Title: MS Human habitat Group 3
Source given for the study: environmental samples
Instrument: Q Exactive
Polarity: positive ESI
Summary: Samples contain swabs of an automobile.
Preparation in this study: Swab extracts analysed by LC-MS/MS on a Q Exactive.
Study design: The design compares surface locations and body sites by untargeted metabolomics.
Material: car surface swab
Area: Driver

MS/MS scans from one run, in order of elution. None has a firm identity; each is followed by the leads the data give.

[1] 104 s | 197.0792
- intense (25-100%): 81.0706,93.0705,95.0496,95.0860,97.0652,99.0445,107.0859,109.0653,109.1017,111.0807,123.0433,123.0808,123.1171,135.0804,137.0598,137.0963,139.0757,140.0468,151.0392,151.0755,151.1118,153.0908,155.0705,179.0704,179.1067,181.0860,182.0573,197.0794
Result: Tentative composition C8H14NaO4+. The call may need more than this one scan.

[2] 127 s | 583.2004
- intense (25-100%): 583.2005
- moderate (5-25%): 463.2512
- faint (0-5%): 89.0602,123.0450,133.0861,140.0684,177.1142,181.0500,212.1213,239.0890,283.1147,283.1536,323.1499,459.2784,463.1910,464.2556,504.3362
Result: Low-mass fragments fit 133.0861 C6H13O3+, 89.0602 C4H9O2+. Commonly read as 133.0861 (polyethylene glycol unit), 89.0602 (polyethylene glycol unit), though other structures fit. No formula scored well. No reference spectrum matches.

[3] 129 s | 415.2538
- intense (25-100%): 89.0602 [C4H9O2+],133.0860 [C6H13O3+],216.1229
- moderate (5-25%): 81.0705 [C6H9+],87.0446 [C4H7O2+],103.0394 [C4H7O3+],123.1170 [C9H15+],159.0651 [C7H11O4+],177.1121 [C8H17O4+],202.1072
- faint (0-5%): 84.0813,90.0635,99.0445,102.0917,115.0392,131.0705,134.0893,145.0494,176.0915,217.1264,242.1384,415.2535 [C18H39O10+ precursor]
Result: Likely Nonaethylene glycol, OCCOCCOCCOCCOCCOCCOCCOCCOCCO (C18H38O10, [M+H]+).
Structure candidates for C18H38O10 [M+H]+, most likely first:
- Nonaethylene glycol, OCCOCCOCCOCCOCCOCCOCCOCCOCCO: 0.86
- something else: 0.14

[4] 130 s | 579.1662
- intense (25-100%): 579.1682 [C25H32NaO14+ precursor]
- moderate (5-25%): 123.0443 [C7H7O2+],481.2616,482.2644
- faint (0-5%): 87.0449 [C4H7O2+],89.0611,127.0391 [C6H7O3+],133.0872,139.0390 [C7H7O3+],147.0449 [C9H7O2+],151.0396 [C8H7O3+],163.0412,165.0557 [C9H9O3+],167.0712 [C9H11O3+],175.0385 [C10H7O3+],181.0496 [C9H9O4+],205.0500 [C11H9O4+],212.1199,237.0767 [C12H13O5+],238.1105,247.0641,259.0638,287.0546 [C15H11O6+],323.1503 [C17H23O6+],365.0887,409.0913 [C22H17O8+],410.0977,483.2762
Result: Tentative composition C25H32NaO14+.
Structure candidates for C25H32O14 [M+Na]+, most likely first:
- COc1cc(C(O)C(O)CO)ccc1OC1OC(COC(=O)c2cc(OC)c(O)c(OC)c2)C(O)C(O)C1O (in silico): 0.12
- something else: 0.88

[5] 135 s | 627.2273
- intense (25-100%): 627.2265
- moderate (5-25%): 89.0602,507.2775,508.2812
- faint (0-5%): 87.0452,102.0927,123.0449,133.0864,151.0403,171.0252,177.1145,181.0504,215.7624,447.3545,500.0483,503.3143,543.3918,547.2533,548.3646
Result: Low-mass fragments fit 133.0864 C6H13O3+, 89.0602 C4H9O2+. Commonly read as 133.0864 (polyethylene glycol unit), 89.0602 (polyethylene glycol unit), though other structures fit. No formula scored well. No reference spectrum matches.

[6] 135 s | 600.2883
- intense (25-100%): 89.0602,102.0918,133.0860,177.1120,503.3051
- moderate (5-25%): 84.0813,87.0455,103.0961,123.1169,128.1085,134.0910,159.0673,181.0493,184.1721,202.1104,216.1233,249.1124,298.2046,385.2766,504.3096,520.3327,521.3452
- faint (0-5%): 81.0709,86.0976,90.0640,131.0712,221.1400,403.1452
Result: Mass differences fit SO3 to 520.3327. Low-mass fragments fit 133.0860 C6H13O3+, 123.1169 C9H15+, 102.0918 C5H12NO+, 89.0602 C4H9O2+, 84.0813 C5H10N+. Commonly read as 133.0860 (polyethylene glycol unit), 89.0602 (polyethylene glycol unit), though other structures fit. No formula scored well. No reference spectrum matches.

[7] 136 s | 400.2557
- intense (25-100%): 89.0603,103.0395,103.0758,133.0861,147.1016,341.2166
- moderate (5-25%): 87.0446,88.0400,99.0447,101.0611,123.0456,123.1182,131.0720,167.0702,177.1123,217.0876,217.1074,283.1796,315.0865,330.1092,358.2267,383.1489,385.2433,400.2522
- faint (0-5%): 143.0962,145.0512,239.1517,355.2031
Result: Low-mass fragments fit 147.1016 C7H15O3+, 133.0861 C6H13O3+, 103.0758 C5H11O2+, 103.0395 C4H7O3+, 99.0447 C5H7O2+, 89.0603 C4H9O2+, 88.0400 C3H6NO2+, 87.0446 C4H7O2+. Commonly read as 133.0861 (polyethylene glycol unit), 89.0603 (polyethylene glycol unit), though other structures fit. No formula scored well. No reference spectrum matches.

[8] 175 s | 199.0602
- intense (25-100%): 140.0468 [C7H8O3+•]
- moderate (5-25%): 95.0496 [C6H7O+],123.0443 [C7H7O2+],141.0500,155.0702 [C8H11O3+],156.1383,181.0496 [C9H9O4+],183.1492
- faint (0-5%): 125.0234,156.0735,167.0338,199.0600 [C9H11O5+ precursor]
Result: Tentatively Syringic acid, COc1cc(C(=O)O)cc(OC)c1O (C9H10O5, [M+H]+). Class: Benzene and substituted derivatives.
Structure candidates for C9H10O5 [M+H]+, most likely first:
- Syringic acid, COc1cc(C(=O)O)cc(OC)c1O: 0.63
- something else: 0.37

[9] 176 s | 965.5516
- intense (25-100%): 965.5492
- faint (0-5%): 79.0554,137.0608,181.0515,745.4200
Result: Ion formula C42H86NaO22+; adduct and structure open. Another ion of the same compound would help confirm this.

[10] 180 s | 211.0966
- intense (25-100%): 105.0339 [C7H5O+ benzoyl],149.0597 [C9H9O2+]
- moderate (5-25%): 106.0372,150.0630
- faint (0-5%): 95.0496
Result: Likely 2-(2-Hydroxyethoxy)ethyl benzoate, O=C(OCCOCCO)c1ccccc1 (C11H14O4, [M+H]+). Class: Benzene and substituted derivatives.
Structure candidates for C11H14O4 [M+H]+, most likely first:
- 2-(2-Hydroxyethoxy)ethyl benzoate, O=C(OCCOCCO)c1ccccc1: 0.76
- something else: 0.24

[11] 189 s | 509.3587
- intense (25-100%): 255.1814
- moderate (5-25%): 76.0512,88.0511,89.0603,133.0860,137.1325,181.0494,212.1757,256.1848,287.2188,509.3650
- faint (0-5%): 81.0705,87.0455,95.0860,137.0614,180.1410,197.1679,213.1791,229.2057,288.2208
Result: Possibly a dimer of the ion at 255.1814. Low-mass fragments fit 137.1325 C10H17+, 133.0860 C6H13O3+, 89.0603 C4H9O2+. No formula scored well. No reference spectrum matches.

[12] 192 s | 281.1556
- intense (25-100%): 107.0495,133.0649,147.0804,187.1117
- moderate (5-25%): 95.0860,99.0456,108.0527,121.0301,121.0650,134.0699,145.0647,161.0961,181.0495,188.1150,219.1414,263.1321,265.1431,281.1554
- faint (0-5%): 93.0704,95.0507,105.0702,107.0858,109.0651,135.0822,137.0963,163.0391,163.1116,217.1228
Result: Low-mass fragments fit 121.0650 C8H9O+, 107.0495 C7H7O+, 95.0860 C7H11+. No formula scored well. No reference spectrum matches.

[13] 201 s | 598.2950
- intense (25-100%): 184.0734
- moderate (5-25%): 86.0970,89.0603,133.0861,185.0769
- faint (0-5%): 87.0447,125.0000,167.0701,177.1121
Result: Low-mass fragments fit 133.0861 C6H13O3+, 89.0603 C4H9O2+, 86.0970 C5H12N+. Commonly read as 89.0603 (polyethylene glycol unit), though other structures fit. No formula scored well. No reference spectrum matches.

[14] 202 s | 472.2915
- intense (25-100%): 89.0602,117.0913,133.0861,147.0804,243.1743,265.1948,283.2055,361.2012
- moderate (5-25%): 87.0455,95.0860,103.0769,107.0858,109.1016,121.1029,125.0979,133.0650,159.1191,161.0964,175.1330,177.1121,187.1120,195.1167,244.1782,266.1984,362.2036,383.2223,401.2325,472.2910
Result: Low-mass fragments fit 133.0861 C6H13O3+, 117.0913 C6H13O2+, 109.1016 C8H13+, 107.0858 C8H11+, 95.0860 C7H11+, 89.0602 C4H9O2+. Commonly read as 133.0861 (polyethylene glycol unit), 89.0602 (polyethylene glycol unit), though other structures fit. No formula scored well. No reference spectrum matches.

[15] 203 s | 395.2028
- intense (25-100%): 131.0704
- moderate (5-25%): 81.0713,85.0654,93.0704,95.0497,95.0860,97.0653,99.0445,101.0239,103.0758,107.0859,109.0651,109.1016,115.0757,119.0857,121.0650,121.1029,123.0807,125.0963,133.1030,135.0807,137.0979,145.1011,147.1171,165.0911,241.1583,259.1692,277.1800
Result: Low-mass fragments fit 147.1171 C11H15+, 145.1011 C11H13+, 135.0807 C9H11O+, 131.0704 C6H11O3+, 125.0963 C8H13O+, 123.0807 C8H11O+, 121.0650 C8H9O+, 119.0857 C9H11+, 115.0757 C6H11O2+, 109.1016 C8H13+, 109.0651 C7H9O+, 107.0859 C8H11+, 103.0758 C5H11O2+, 101.0239 C4H5O3+, 99.0445 C5H7O2+, 97.0653 C6H9O+, 95.0860 C7H11+, 95.0497 C6H7O+, 93.0704 C7H9+, 85.0654 C5H9O+. No formula scored well. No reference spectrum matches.

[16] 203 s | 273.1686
- intense (25-100%): 95.0860 [C7H11+],97.0652 [C6H9O+],107.0859 [C8H11+],135.1169 [C10H15+],153.1273 [C10H17O+],217.1468,273.1688 [C14H25O5+ precursor]
- moderate (5-25%): 79.0548 [C6H7+],81.0713,83.0869,93.0704 [C7H9+],99.0445 [C5H7O2+],109.1028,111.0808 [C7H11O+],119.0858 [C9H11+],121.1014 [C9H13+],136.1203,145.1013 [C11H13+],147.0807 [C10H11O+],151.0390,163.1139,176.0494,189.1303,199.1356,218.1501,227.1431,229.1621,247.1369
Result: Likely formula C14H24O5 ([M+H]+, ion C14H25O5+). This scan alone may not settle the call.

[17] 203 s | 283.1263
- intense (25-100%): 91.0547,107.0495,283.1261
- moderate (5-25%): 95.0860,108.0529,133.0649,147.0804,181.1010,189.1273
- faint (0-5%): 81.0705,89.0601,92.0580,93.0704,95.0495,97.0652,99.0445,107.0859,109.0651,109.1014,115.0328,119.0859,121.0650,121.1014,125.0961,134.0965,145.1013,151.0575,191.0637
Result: Low-mass fragments fit 95.0860 C7H11+, 91.0547 C7H7+. Commonly read as 91.0547 (benzyl or tropylium), though other structures fit. No formula scored well. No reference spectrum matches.

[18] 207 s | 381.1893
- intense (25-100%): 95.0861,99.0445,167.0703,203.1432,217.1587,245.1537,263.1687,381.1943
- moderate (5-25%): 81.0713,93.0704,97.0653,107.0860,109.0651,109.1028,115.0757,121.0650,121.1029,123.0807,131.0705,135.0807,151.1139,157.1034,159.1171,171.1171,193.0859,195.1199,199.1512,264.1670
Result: Low-mass fragments fit 171.1171 C13H15+, 159.1171 C12H15+, 135.0807 C9H11O+, 131.0705 C6H11O3+, 123.0807 C8H11O+, 121.0650 C8H9O+, 115.0757 C6H11O2+, 109.0651 C7H9O+, 107.0860 C8H11+, 99.0445 C5H7O2+, 97.0653 C6H9O+, 95.0861 C7H11+, 93.0704 C7H9+. No formula scored well. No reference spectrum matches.

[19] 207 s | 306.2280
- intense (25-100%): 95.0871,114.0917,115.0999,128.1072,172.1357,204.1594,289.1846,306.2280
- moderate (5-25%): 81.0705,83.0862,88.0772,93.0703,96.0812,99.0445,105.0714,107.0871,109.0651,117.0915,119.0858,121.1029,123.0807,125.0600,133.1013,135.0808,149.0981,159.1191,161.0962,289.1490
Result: Low-mass fragments fit 128.1072 C7H14NO+, 117.0915 C6H13O2+, 114.0917 C6H12NO+, 99.0445 C5H7O2+, 96.0812 C6H10N+, 93.0703 C7H9+, 83.0862 C6H11+, 81.0705 C6H9+. No formula scored well. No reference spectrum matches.
